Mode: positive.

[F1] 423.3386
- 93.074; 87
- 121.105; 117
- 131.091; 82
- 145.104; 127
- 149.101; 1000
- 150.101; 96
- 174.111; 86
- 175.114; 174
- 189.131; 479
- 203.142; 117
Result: Unassigned. Elutes at 6.5 min.

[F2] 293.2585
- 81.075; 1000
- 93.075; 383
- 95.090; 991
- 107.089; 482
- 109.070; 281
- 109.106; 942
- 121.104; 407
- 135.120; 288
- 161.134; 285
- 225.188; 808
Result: Not annotated. Elutes at 7.5 min.

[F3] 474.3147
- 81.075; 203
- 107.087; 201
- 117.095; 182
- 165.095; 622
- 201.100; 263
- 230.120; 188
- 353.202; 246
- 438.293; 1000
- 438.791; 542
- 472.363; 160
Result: Losses from the precursor: 2 H2O to 438.293. Elutes at 7.1 min.

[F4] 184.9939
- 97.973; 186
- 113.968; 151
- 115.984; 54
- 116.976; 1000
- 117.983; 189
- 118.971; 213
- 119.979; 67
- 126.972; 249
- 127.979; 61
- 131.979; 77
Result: Reads as inorganic or metal-containing ion. Estimated probability 0.80. Elutes at 12.3 min.

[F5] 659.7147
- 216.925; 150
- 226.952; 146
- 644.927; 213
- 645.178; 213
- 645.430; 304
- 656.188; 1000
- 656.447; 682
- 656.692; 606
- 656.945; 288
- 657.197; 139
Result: Reads as inorganic or metal-containing ion. This scan alone may not settle the call. Estimated probability 0.77. Elutes at 12.1 min.

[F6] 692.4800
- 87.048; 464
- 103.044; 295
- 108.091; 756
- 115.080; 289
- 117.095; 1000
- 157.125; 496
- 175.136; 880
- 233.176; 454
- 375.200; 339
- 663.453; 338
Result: No annotation. Elutes at 8.4 min.

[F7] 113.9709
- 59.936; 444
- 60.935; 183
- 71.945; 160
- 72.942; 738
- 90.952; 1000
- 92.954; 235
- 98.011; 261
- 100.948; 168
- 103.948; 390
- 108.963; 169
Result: Reads as inorganic or metal-containing ion. Estimated probability 0.80. Elutes at 12.4 min.

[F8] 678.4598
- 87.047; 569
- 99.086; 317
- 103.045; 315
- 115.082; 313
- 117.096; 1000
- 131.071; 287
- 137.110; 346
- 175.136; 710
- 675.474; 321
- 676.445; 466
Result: Not annotated. Elutes at 7.9 min.

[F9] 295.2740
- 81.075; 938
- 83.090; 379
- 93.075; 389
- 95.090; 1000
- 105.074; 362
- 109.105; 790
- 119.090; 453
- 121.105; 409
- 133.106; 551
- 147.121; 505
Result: No confident match or formula. Elutes at 7.9 min.

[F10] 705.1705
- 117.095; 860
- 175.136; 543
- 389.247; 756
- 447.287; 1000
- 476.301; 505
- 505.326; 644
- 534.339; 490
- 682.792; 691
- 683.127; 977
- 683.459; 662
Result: No annotation. Elutes at 10.0 min.

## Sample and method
Species: Mus musculus
Instrument: impact
Preparation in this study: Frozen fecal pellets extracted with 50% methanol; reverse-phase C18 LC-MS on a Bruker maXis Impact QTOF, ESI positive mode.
This injection: infection phase: post; time: day 28 post-infection; method: LC-MS C18 positive ESI, maXis Impact; treatment: Trypanosoma cruzi infection (CL+Luc); latitude and longitude as deposited: 32.84 N, 117.26 W; extract: 50% methanol; health: Chagas disease (infected); material: feces
Keywords: Chagas, fecal, Trypanosoma cruzi
